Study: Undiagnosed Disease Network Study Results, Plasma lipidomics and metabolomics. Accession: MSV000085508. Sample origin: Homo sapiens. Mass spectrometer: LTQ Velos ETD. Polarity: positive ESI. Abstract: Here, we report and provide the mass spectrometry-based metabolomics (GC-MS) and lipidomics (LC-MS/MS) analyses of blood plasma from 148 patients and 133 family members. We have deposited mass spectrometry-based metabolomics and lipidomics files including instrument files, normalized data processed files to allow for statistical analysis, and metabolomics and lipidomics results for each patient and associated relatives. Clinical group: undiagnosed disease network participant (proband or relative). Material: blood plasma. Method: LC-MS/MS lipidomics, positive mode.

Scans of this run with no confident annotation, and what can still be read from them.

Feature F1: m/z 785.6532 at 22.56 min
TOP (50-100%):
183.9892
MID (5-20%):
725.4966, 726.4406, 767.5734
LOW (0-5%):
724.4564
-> Tentative composition C45H90N2O6P+. A better scan would help confirm this.

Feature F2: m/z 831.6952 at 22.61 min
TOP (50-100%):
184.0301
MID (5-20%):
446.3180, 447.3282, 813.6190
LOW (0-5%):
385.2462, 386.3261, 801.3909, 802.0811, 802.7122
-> Tentative composition C47H96N2O7P+. A better scan would help confirm this.

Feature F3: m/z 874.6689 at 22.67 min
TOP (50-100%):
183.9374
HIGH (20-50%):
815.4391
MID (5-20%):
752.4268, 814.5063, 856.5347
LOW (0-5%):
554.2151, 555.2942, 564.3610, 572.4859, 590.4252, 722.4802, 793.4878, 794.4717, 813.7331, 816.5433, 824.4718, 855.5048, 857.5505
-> The ion is C52H93NO7P+. A better scan would help confirm this. Much of the strong signal is not assigned to this ion.

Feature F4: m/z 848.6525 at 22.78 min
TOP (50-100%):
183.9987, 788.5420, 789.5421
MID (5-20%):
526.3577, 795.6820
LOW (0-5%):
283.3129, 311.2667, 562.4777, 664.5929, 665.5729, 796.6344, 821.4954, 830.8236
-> Tentative composition C50H91NO7P+. A better scan would help confirm this. Much of the strong signal is not assigned to this ion.

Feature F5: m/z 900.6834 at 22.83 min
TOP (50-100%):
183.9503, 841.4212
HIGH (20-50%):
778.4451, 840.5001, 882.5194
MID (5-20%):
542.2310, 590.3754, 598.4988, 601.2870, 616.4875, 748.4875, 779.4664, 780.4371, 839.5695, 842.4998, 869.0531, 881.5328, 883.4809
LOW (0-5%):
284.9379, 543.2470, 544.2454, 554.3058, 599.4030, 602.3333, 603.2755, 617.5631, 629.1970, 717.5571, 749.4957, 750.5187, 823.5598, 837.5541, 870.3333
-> Tentative composition C54H95NO7P+. A better scan would help confirm this. Much of the strong signal is not assigned to this ion.

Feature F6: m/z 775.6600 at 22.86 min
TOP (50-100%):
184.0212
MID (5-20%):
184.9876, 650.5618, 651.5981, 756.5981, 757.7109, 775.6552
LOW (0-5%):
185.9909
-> Tentative composition C44H90N2O6P+. The selected precursor is its M+2 isotope peak.

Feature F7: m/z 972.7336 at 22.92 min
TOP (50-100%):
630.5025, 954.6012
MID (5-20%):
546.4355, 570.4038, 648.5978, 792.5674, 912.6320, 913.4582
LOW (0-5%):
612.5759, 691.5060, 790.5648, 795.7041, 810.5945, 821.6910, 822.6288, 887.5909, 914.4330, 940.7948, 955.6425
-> The ion is C54H102NO13+. A better scan would help confirm this.

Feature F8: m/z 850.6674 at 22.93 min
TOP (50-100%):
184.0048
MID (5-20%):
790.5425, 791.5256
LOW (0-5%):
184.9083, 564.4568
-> The ion is C50H93NO7P+. A better scan would help confirm this. Much of the strong signal is not assigned to this ion.

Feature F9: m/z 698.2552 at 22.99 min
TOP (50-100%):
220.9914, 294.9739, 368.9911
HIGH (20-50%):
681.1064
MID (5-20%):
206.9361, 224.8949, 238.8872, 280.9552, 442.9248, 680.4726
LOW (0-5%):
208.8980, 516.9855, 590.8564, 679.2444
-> Likely siloxane background ion. A better scan would help confirm this.

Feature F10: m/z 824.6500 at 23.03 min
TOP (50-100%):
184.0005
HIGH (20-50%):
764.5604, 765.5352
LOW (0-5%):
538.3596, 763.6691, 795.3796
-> Ion C48H91NO7P+, likely [M+H]+ of C48H90NO7P; structure open. A better scan would help confirm this.
Peak formulas, by exact mass: 184.0005 C3H7NO6P+

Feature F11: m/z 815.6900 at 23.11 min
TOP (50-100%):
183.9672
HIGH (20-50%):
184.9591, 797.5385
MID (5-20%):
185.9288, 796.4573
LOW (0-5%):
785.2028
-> Tentative composition C47H94N2O6P+. The selected precursor is its M+2 isotope peak.

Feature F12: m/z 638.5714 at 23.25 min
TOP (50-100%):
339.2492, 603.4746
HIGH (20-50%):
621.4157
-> The ion is C39H76NO5+. A better scan would help confirm this. Much of the strong signal is not assigned to this ion.

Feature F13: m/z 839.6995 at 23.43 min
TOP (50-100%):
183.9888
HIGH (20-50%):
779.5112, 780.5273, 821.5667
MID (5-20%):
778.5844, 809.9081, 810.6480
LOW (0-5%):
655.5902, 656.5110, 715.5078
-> A weak lead: SM 44:3;O2, C49H95N2O6P, [M+H]+. A better scan would help confirm this.

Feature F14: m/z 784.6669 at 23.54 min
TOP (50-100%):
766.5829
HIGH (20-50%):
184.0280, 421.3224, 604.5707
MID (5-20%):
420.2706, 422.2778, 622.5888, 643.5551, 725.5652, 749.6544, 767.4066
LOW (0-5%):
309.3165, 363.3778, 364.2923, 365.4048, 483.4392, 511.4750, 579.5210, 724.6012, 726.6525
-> Tentative composition C46H90NO8+. A better scan would help confirm this.

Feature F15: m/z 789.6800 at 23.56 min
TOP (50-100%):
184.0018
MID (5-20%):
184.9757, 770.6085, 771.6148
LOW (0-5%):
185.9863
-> Tentative composition C45H94N2O6P+. A better scan would help confirm this.

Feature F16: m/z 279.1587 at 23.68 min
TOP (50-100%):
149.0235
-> Ion C16H23O4+, likely [M+H]+ of C16H22O4; structure open. Likely class: Benzene and substituted derivatives.
Ranked candidates for C16H22O4 [M+H]+: 0.27 Dibutyl phthalate, CCCCOC(=O)c1ccccc1C(=O)OCCCC; 0.06 Diisobutyl phthalate, CC(C)COC(=O)c1ccccc1C(=O)OCC(C)C; 0.06 Octyl hydrogen phthalate, CCCCCCCCOC(=O)c1ccccc1C(=O)O; 0.61 other
Peak formulas, by exact mass: 149.0235 C8H5O3+
